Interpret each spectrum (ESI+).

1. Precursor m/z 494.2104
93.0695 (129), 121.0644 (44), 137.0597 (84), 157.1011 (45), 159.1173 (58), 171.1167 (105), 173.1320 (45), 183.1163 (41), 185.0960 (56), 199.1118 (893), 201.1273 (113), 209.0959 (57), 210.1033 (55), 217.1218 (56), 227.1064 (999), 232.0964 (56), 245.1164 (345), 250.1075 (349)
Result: Low-mass fragments fit 171.1167 C13H15+, 159.1173 C12H15+, 93.0695 C7H9+. No formula scored well. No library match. Elutes at 5.5 min.

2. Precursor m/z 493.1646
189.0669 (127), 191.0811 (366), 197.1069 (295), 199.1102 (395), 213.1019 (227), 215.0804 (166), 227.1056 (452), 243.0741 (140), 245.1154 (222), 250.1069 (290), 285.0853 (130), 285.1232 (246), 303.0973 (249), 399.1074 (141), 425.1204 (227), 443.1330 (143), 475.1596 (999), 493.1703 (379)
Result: No formula scored well. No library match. Elutes at 5.6 min.

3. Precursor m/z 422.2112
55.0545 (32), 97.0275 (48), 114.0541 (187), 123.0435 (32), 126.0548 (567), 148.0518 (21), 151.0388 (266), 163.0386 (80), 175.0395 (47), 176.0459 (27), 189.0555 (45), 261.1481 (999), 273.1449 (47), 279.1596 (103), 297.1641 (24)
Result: Low-mass fragments fit 114.0541 C5H8NO2+. Formula candidates: C19H37NO5PS+ (score 0.11, explains 96%). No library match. Elutes at 5.5 min.

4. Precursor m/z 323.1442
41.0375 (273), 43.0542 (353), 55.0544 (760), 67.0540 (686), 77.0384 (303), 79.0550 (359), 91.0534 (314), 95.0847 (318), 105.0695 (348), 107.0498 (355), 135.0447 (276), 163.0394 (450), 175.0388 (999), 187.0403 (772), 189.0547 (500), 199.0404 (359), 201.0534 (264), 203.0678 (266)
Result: Low-mass fragments fit 79.0550 C6H7+, 67.0540 C5H7+, 55.0544 C4H7+. No formula scored well. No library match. Elutes at 5.5 min.

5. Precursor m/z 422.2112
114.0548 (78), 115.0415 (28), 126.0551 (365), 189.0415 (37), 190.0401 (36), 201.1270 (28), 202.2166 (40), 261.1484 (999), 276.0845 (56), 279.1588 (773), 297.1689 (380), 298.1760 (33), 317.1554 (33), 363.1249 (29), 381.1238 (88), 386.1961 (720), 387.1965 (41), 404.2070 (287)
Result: Low-mass fragments fit 126.0551 C6H8NO2+, 114.0548 C5H8NO2+. No formula scored well. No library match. Elutes at 5.5 min.

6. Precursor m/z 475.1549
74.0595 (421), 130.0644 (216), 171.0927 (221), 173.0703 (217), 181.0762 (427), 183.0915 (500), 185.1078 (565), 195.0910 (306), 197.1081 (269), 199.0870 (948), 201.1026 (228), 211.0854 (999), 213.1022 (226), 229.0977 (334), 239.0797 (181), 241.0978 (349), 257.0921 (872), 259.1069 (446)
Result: Low-mass fragments fit 130.0644 C9H8N+, 74.0595 C3H8NO+. Possible markers: 130.0644 (indole methylene). Formula candidates: C19H27N2O12+ (score 0.30, explains 93%). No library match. Elutes at 5.6 min.

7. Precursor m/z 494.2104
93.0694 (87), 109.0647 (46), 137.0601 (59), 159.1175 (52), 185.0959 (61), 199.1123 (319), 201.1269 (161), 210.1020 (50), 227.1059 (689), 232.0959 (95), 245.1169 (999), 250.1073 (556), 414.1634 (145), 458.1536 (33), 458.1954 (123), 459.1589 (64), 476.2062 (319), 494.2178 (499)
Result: Low-mass fragments fit 159.1175 C12H15+, 93.0694 C7H9+. No formula scored well. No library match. Elutes at 5.5 min.

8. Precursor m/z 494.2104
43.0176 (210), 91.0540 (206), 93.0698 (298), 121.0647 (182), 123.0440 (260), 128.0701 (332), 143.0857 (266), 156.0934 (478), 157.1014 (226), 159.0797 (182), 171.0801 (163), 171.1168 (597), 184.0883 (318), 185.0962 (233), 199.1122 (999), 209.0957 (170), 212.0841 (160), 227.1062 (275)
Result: Low-mass fragments fit 171.1168 C13H15+, 143.0857 C11H11+, 93.0698 C7H9+. No formula scored well. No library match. Elutes at 5.5 min.

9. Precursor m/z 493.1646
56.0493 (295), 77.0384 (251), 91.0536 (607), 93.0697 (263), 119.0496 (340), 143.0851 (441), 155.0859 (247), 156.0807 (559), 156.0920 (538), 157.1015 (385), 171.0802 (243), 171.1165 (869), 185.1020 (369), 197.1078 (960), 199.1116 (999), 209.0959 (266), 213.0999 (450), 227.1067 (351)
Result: Low-mass fragments fit 171.1165 C13H15+, 156.0807 C11H10N+, 91.0536 C7H7+. Possible markers: 91.0536 (benzyl or tropylium). Formula candidates: C19H29N2O13+ (score 0.24, explains 92%). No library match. Elutes at 5.5 min.

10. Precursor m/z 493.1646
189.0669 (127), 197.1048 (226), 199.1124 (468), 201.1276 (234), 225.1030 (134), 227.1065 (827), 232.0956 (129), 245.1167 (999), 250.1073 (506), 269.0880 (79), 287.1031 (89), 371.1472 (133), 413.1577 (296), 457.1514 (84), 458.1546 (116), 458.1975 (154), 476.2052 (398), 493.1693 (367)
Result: No formula scored well. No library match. Elutes at 5.5 min.

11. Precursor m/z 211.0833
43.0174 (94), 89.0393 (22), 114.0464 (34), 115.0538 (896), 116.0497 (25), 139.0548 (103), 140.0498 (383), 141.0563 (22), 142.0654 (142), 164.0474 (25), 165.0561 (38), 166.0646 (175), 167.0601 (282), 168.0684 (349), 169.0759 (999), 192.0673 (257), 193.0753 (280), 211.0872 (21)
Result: Main product ions: 169.0759 C11H9N2+, 167.0601 C11H7N2+, 140.0498 C10H6N+, 115.0538 C9H7+. C13H11N2O+; most likely C13H10N2O as [M+H]+. No structure assigned. Elutes at 5.6 min.

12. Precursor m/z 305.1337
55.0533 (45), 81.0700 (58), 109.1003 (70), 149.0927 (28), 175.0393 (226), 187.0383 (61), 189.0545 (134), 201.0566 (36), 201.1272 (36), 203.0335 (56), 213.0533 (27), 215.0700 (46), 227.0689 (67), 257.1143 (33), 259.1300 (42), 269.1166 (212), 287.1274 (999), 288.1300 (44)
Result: Low-mass fragments fit 109.1003 C8H13+, 81.0700 C6H9+. No formula scored well. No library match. Elutes at 5.6 min.

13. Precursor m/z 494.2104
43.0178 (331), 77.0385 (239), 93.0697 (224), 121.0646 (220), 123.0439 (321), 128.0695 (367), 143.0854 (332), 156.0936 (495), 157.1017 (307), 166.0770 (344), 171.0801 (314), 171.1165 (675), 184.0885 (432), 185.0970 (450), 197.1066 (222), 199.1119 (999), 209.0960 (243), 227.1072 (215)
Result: Low-mass fragments fit 171.1165 C13H15+, 143.0854 C11H11+, 43.0178 C2H3O+. No formula scored well. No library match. Elutes at 5.5 min.

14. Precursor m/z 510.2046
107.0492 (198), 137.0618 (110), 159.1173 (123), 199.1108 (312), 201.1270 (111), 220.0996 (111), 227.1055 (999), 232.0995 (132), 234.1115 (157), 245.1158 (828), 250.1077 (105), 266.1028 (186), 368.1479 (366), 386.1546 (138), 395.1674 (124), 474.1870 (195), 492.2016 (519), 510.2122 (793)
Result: Low-mass fragments fit 159.1173 C12H15+. No formula scored well. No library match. Elutes at 5.5 min.

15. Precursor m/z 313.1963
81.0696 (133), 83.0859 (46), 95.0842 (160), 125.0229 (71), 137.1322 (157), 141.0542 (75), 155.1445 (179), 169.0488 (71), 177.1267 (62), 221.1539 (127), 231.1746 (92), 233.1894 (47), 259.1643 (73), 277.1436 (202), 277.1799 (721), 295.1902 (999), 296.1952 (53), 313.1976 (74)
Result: Low-mass fragments fit 137.1322 C10H17+, 81.0696 C6H9+. No formula scored well. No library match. Elutes at 5.5 min.

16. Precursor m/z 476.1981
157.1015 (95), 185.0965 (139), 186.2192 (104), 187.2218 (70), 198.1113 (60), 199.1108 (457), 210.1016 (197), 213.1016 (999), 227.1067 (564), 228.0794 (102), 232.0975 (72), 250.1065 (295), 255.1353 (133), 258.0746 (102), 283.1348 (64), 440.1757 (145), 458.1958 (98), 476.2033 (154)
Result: Mass differences fit 2 H2O to 440.1757. Low-mass fragments fit 157.1015 C12H13+. No formula scored well. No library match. Elutes at 5.5 min.

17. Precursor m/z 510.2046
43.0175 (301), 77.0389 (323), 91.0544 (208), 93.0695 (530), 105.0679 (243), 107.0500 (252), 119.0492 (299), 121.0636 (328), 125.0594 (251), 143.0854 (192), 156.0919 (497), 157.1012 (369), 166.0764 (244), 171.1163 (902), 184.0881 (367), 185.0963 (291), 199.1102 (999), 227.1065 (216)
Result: Low-mass fragments fit 171.1163 C13H15+, 157.1012 C12H13+, 93.0695 C7H9+. No formula scored well. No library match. Elutes at 5.5 min.

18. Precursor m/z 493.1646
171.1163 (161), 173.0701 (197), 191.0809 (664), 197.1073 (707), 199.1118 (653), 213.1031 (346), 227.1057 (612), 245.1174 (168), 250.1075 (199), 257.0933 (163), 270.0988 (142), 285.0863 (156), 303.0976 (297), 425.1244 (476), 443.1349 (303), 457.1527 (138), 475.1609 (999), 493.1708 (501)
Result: Low-mass fragments fit 171.1163 C13H15+. No formula scored well. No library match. Elutes at 5.6 min.

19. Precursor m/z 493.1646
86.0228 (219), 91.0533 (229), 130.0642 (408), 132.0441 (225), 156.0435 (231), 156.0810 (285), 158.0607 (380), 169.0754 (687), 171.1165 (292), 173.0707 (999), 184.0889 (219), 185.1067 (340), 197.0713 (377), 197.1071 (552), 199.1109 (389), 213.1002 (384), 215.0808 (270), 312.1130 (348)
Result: Low-mass fragments fit 171.1165 C13H15+, 156.0810 C11H10N+, 130.0642 C9H8N+. Possible markers: 130.0642 (indole methylene). No formula scored well. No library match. Elutes at 5.6 min.

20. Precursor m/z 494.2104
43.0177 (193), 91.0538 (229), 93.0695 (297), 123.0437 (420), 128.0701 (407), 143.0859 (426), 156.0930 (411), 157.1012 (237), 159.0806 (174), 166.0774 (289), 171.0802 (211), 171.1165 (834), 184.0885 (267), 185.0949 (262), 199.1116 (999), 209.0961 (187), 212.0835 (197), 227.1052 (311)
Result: Low-mass fragments fit 171.1165 C13H15+, 143.0859 C11H11+, 93.0695 C7H9+. No formula scored well. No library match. Elutes at 5.6 min.

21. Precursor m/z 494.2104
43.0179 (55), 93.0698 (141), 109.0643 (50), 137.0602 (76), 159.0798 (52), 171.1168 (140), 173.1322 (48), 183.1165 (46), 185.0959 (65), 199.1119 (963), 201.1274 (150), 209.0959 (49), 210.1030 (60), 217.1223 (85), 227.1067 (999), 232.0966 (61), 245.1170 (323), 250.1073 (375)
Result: Low-mass fragments fit 171.1168 C13H15+, 93.0698 C7H9+, 43.0179 C2H3O+. No formula scored well. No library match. Elutes at 5.5 min.

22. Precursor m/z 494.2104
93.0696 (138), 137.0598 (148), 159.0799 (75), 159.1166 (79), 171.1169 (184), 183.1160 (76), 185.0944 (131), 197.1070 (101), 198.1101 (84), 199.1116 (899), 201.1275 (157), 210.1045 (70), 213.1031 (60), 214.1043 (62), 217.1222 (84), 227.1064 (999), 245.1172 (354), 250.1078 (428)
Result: Low-mass fragments fit 171.1169 C13H15+, 159.1166 C12H15+, 93.0696 C7H9+. No formula scored well. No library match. Elutes at 5.5 min.

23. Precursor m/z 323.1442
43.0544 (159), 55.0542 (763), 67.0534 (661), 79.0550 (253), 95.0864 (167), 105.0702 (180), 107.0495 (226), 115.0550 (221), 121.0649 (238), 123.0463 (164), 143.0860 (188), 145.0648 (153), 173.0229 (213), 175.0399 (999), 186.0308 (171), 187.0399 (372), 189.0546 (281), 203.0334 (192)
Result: Low-mass fragments fit 79.0550 C6H7+, 67.0534 C5H7+, 55.0542 C4H7+. No formula scored well. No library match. Elutes at 5.5 min.

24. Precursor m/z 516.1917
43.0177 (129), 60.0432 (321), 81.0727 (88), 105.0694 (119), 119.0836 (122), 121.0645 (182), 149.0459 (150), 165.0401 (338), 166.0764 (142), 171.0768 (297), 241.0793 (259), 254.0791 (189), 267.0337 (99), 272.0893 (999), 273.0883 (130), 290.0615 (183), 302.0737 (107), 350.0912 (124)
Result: Low-mass fragments fit 105.0694 C8H9+, 60.0432 C2H6NO+, 43.0177 C2H3O+. No formula scored well. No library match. Elutes at 5.5 min.

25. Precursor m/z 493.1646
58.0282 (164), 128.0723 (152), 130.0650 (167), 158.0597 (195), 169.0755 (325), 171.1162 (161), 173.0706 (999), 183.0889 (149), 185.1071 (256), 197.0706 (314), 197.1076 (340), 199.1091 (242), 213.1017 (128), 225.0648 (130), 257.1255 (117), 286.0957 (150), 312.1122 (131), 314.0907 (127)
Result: Low-mass fragments fit 171.1162 C13H15+, 130.0650 C9H8N+, 58.0282 C2H4NO+. Possible markers: 130.0650 (indole methylene). No formula scored well. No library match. Elutes at 5.6 min.

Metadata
Source: Penicillium atrosanguineum
MS platform: 6545 Q-TOF LC/MS
Preparation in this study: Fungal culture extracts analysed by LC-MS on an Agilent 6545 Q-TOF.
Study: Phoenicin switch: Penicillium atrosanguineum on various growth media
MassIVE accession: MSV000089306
